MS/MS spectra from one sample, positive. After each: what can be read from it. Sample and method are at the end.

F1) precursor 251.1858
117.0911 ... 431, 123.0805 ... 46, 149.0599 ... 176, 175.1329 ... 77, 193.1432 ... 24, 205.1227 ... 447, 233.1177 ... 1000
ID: Best ion formula, uncertain: C12H27O5+. Much of the strong signal is not assigned to this ion. Retention time: 4.3 min.

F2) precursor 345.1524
123.0417 ... 791 = C5H8NaO2+, 137.0574 ... 592 = C6H10NaO2+, 139.0731 ... 225 = C6H12NaO2+, 179.0681 ... 213 = C8H12NaO3+, 181.0839 ... 113 = C8H14NaO3+, 183.0629 ... 112 = C7H12NaO4+, 195.0994 ... 169 = C9H16NaO3+, 197.0788 ... 1000 = C8H14NaO4+, 197.1149 ... 149 = C9H18NaO3+, 213.1100 ... 192 = C9H18NaO4+, 253.1407 ... 94 = C12H22NaO4+ (loss of C2H4O4), 255.1208 ... 288 = C11H20NaO5+ (loss of C3H6O3), 271.1148 ... 658 = C11H20NaO6+ (loss of C3H6O2), 271.1522 ... 133 = C12H24NaO5+ (loss of C2H2O3)
ID: Likely formula C14H26O8 ([M+Na]+, ion C14H26NaO8+). (p = 0.77). Retention time: 4.3 min.

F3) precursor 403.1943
123.0418 ... 1000 = C5H8NaO2+, 137.0575 ... 561 = C6H10NaO2+, 138.0652 ... 129, 179.1043 ... 137 = C9H16NaO2+, 181.0839 ... 567 = C8H14NaO3+, 183.0633 ... 391 = C7H12NaO4+, 195.0996 ... 438 = C9H16NaO3+, 197.0789 ... 960 = C8H14NaO4+, 197.1149 ... 256 = C9H18NaO3+, 211.0942 ... 251 = C9H16NaO4+, 255.1207 ... 935 = C11H20NaO5+, 271.1156 ... 263 = C11H20NaO6+, 329.1583 ... 384 = C14H26NaO7+ (loss of C3H6O2), 403.1972 ... 315 = C17H32NaO9+ precursor
ID: Likely formula C17H32O9 ([M+Na]+, ion C17H32NaO9+). (p = 0.77). Retention time: 4.4 min.

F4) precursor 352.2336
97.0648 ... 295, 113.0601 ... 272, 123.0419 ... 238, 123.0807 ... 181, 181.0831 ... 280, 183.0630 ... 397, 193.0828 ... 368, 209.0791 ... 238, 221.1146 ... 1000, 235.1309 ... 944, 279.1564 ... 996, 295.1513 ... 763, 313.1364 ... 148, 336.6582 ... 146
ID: Ion formula C16H34NO7+; adduct and structure open. This scan alone may not settle the call. Much of the strong signal is not assigned to this ion. Retention time: 4.4 min.

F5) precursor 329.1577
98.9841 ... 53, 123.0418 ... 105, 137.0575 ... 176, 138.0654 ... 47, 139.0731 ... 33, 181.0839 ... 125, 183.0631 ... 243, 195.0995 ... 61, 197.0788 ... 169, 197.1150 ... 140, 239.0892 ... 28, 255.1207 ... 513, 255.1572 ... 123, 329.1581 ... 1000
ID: Mass differences fit C2H2O3 to 255.1572, C5H8O4 to 197.1150. Tentative formulas, best first: C14H26NaO7+ 0.20. Retention time: 4.4 min.

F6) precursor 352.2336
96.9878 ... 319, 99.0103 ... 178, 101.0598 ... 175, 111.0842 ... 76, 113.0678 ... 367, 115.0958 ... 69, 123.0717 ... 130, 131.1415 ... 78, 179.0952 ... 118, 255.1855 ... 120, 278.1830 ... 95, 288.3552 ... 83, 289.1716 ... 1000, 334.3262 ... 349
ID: Ion formula C16H34NO7+; adduct and structure open. This scan alone may not settle the call. Much of the strong signal is not assigned to this ion. Retention time: 4.5 min.

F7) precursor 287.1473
123.0419 ... 61 = C5H8NaO2+, 137.0575 ... 56 = C6H10NaO2+, 138.0652 ... 53, 139.0730 ... 113 = C6H12NaO2+, 155.0679 ... 168 = C6H12NaO3+, 177.0676 ... 136, 181.0839 ... 86 = C8H14NaO3+, 183.0631 ... 90 = C7H12NaO4+, 195.0992 ... 116 = C9H16NaO3+ (loss of C3H8O3), 197.0788 ... 111 = C8H14NaO4+ (loss of C4H10O2), 197.1161 ... 38, 213.1104 ... 100 = C9H18NaO4+ (loss of C3H6O2), 255.1206 ... 156 = C11H20NaO5+ (loss of CH4O), 287.1464 ... 1000 = C12H24NaO6+ precursor
ID: Best ion formula, uncertain: C12H24NaO6+. (p = 0.68). Retention time: 4.5 min.

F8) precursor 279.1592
109.1020 ... 109 = C8H13+, 123.0810 ... 155 = C8H11O+, 149.0235 ... 1000 = C8H5O3+, 149.0600 ... 717 = C9H9O2+, 163.1123 ... 198 = C11H15O+, 191.1068 ... 112 = C12H15O2+ (loss of C4H8O2), 201.0467 ... 251, 203.1421 ... 93, 219.0563 ... 159, 221.1142 ... 240, 233.1144 ... 115, 251.0483 ... 91, 261.1473 ... 285, 279.1557 ... 948
ID: Likely formula C16H22O4 ([M+H]+, ion C16H23O4+). Likely class: Benzene and substituted derivatives. (p = 0.86). Retention time: 4.7 min.
Ranked candidates for C16H22O4 [M+H]+: 0.29 Dibutyl phthalate, CCCCOC(=O)c1ccccc1C(=O)OCCCC | 0.06 Octyl hydrogen phthalate, CCCCCCCCOC(=O)c1ccccc1C(=O)O | 0.05 Diisobutyl phthalate, CC(C)COC(=O)c1ccccc1C(=O)OCC(C)C | 0.60 none of these

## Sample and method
Species: Homo sapiens
Instrument: LTQ Orbitrap Velos
Treatment: mock infection (no virus)
Time: 24 h
Method: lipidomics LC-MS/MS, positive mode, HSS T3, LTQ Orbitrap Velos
Material: primary lung fibroblasts
Data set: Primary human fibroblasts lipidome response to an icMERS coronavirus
